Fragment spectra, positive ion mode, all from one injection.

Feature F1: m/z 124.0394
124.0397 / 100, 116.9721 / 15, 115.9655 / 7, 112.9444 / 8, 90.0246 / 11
Tentative composition C6H6NO2+. Eluted at 610 s.

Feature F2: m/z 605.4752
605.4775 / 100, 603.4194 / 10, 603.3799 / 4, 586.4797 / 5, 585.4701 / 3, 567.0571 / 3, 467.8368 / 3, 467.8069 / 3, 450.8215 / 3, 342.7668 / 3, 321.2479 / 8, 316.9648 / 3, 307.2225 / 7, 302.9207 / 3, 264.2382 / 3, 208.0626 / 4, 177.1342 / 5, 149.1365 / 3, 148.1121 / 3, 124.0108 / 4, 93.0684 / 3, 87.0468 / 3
Losses from the precursor: HF to 585.4701. Low-mass fragments fit 148.1121 C10H14N+. Formula: undetermined. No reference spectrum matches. Eluted at 664 s.

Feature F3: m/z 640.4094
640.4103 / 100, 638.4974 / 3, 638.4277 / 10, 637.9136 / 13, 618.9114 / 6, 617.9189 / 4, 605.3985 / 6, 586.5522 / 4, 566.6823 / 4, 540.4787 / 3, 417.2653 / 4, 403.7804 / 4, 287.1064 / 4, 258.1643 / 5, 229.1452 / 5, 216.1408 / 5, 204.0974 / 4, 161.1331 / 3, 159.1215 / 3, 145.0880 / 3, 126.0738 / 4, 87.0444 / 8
Low-mass fragments fit 161.1331 C12H17+, 87.0444 C4H7O2+. Formula: undetermined. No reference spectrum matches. Eluted at 671 s.

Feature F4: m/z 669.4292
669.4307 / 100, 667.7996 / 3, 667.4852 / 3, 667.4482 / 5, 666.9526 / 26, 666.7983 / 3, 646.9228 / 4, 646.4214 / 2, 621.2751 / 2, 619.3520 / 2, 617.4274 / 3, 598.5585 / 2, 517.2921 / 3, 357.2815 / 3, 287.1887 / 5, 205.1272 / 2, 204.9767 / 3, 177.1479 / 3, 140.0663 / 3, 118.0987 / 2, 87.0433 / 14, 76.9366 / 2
Low-mass fragments fit 118.0987 C4H12N3O+, 87.0433 C4H7O2+. Formula: undetermined. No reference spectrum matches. Eluted at 686 s.

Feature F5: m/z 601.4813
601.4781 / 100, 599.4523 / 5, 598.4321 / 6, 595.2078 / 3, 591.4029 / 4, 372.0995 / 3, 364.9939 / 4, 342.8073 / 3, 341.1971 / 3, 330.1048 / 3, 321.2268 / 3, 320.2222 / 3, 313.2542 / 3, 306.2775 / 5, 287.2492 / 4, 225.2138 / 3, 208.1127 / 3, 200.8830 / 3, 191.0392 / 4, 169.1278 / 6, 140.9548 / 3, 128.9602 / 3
Tentative composition C36H66NaO5+. This ion alone may not settle the call. Eluted at 733 s.

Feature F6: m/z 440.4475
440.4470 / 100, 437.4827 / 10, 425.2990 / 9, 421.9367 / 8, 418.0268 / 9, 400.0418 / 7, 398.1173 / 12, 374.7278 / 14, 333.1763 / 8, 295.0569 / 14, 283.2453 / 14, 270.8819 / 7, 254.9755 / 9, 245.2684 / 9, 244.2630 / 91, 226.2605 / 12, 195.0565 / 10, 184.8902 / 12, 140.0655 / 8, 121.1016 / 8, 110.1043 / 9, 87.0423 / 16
Tentative composition C28H58NO2+. Eluted at 774 s.

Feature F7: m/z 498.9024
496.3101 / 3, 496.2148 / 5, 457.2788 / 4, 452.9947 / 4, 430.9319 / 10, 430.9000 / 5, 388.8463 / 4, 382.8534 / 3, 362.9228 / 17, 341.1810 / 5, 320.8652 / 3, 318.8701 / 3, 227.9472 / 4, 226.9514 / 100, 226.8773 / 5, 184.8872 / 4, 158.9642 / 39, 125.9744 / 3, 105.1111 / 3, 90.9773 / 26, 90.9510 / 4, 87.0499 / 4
Reads as inorganic or metal-containing ion. Eluted at 876 s.

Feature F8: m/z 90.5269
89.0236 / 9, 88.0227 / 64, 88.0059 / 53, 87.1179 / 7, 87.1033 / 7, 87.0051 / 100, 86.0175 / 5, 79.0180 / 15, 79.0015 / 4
Formula: undetermined. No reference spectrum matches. Eluted at 884 s.

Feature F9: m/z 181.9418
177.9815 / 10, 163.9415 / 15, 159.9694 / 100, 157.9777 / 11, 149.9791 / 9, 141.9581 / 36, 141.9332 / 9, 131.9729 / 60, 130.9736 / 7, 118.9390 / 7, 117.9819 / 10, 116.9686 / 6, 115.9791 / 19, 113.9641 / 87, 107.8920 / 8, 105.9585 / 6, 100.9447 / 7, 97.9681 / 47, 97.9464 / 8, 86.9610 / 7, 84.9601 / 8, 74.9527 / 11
Reads as inorganic or metal-containing ion. Eluted at 900 s.

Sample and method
Organism or sample type: Mus musculus
Instrument: Bruker impact HD (Q-TOF)
Preparation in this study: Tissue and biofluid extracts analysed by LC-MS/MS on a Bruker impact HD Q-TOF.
Time: embryonic day 17.5
Treatment: poly(I:C) (maternal immune stimulation)
Title: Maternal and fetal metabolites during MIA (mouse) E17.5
